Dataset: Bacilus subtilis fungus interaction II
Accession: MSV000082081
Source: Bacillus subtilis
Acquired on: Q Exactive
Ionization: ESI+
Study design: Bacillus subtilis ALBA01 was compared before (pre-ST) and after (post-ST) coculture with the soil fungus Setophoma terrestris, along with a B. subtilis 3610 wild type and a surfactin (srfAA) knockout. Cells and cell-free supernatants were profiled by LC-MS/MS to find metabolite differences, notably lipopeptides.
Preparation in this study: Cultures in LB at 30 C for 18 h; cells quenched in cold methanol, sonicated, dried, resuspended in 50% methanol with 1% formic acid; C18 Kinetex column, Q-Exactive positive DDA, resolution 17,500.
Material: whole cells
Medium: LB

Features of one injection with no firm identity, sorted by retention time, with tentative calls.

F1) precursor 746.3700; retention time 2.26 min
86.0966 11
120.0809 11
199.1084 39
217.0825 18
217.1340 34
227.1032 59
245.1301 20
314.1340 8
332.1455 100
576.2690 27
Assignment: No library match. No confident formula. Fragments with one fitting formula: 120.0809 C8H10N+, 86.0966 C5H12N+.

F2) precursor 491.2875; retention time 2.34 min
136.0760 16 C8H10NO+
229.1552 100 C11H21N2O3+
235.1445 10 C13H19N2O2+
Assignment: Ion formula C25H39N4O6+; adduct and structure open. This scan alone may not settle the call.

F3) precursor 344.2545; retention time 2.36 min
86.0967 100 C5H12N+
88.0251 7
142.1234 7 C8H16NO+
185.1650 63 C10H21N2O+
199.1081 8 C9H15N2O3+
199.1810 7 C11H23N2O+
213.1607 12 C11H21N2O2+
217.1343 19
245.1295 9
247.1105 35
Assignment: [M+H]+ of C17H33N3O4; a weak lead is Val-Leu-Ile, CCC(C)C(NC(=O)C(CC(C)C)NC(=O)C(N)C(C)C)C(=O)O or something close to it.

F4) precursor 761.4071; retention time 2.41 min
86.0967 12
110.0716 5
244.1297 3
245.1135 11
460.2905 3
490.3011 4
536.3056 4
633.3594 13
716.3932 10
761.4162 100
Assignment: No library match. No confident formula. Fragments with one fitting formula: 86.0967 C5H12N+. Commonly read as 86.0967 (leucine or isoleucine immonium), though other structures fit.

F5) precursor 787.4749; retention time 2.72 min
86.0965 2 C5H12N+
226.1199 2
320.2328 2
463.2924 2
516.3527 15
562.3607 5
659.4111 16
742.4548 9
770.4405 5 C37H61N7NaO9+
787.4712 100 C37H64N8NaO9+ (precursor)
Assignment: Best ion formula, uncertain: C37H64N8NaO9+.

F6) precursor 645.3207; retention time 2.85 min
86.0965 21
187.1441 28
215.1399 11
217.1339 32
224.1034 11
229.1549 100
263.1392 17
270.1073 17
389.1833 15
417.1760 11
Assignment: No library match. No confident formula. Fragments with one fitting formula: 86.0965 C5H12N+. Commonly read as 86.0965 (leucine or isoleucine immonium), though other structures fit.

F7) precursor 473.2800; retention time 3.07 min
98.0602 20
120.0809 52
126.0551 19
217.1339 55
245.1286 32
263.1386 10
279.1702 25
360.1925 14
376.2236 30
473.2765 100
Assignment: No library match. Candidate ion formulas, none certain: C22H41N4O5S+, score 0.11. Fragments with one fitting formula: 126.0551 C6H8NO2+, 120.0809 C8H10N+, 98.0602 C5H8NO+. Commonly read as 120.0809 (phenylalanine immonium), though other structures fit.

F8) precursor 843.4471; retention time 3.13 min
84.0808 20 C5H10N+
129.1024 100 C6H13N2O+
167.0821 7
217.1344 30 C13H17N2O+
226.1544 57 C11H20N3O2+
244.1668 9
357.2500 36
599.9202 6
609.7870 7
843.4426 48 C41H63N8O9S+ (precursor)
Assignment: Best ion formula, uncertain: C41H63N8O9S+.

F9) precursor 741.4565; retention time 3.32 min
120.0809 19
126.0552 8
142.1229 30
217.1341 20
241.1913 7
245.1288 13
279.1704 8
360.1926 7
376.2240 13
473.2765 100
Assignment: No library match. No confident formula. Fragments with one fitting formula: 142.1229 C8H16NO+, 126.0552 C6H8NO2+, 120.0809 C8H10N+. Commonly read as 120.0809 (phenylalanine immonium), though other structures fit.

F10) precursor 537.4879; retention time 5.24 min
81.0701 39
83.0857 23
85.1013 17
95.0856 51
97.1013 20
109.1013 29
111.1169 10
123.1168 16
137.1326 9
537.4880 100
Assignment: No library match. Candidate ion formulas, none certain: C34H65O4+, score 0.88. Assuming C34H65O4+: main product ions: 137.1326 C10H17+, 123.1168 C9H15+, 111.1169 C8H15+, 109.1013 C8H13+, 97.1013 C7H13+, 95.0856 C7H11+, 85.1013 C6H13+, 83.0857 C6H11+, 81.0701 C6H9+.

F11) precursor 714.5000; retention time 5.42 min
81.0702 9 C6H9+
95.0858 13 C7H11+
109.1016 5 C8H13+
111.1169 4
120.9662 100
164.0084 97 C2H8NNaO4P+
551.5039 38
573.4850 34 C35H66NaO4+
671.4622 21 C35H69NaO8P+
714.5073 28 C37H74NNaO8P+ (precursor)
Assignment: Ion formula C37H74NNaO8P+; adduct and structure open.

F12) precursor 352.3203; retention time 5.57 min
81.0701 72 C6H9+
83.0857 24 C6H11+
95.0856 83 C7H11+
97.1014 18 C7H13+
109.1014 44 C8H13+
123.1171 23 C9H15+
135.1168 16 C10H15+
317.2853 22 C22H37O+
335.2945 100 C22H39O2+
352.3235 21 C22H42NO2+ (precursor)
Assignment: A weak lead: FA 22:3, C22H38O2, [M+NH4]+.

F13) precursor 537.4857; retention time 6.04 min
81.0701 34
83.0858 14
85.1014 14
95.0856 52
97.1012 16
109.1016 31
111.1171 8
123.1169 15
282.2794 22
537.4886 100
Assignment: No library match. Candidate ion formulas, none certain: C34H65O4+, score 0.29. Fragments with one fitting formula: 123.1169 C9H15+, 111.1171 C8H15+, 109.1016 C8H13+, 97.1012 C7H13+, 95.0856 C7H11+, 85.1014 C6H13+, 83.0858 C6H11+, 81.0701 C6H9+.

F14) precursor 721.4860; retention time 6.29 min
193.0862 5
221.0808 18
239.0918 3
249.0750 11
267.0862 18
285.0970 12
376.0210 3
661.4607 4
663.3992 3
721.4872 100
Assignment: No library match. Candidate ion formulas, none certain: C41H69O10+, score 0.11.

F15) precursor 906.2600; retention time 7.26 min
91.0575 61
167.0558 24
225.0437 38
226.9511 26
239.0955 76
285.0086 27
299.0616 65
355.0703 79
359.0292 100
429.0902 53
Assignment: Likely siloxane background ion.

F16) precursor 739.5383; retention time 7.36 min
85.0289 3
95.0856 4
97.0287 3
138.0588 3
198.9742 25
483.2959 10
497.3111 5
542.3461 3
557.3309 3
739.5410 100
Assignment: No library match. Candidate ion formulas, none certain: C39H77N2NaO7P+, score 0.09. Fragments with one fitting formula: 97.0287 C5H5O2+, 95.0856 C7H11+, 85.0289 C4H5O2+.

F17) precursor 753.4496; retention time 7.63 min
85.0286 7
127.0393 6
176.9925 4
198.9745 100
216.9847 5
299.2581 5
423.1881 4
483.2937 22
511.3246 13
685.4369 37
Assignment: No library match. No confident formula. Fragments with one fitting formula: 127.0393 C6H7O3+, 85.0286 C4H5O2+.
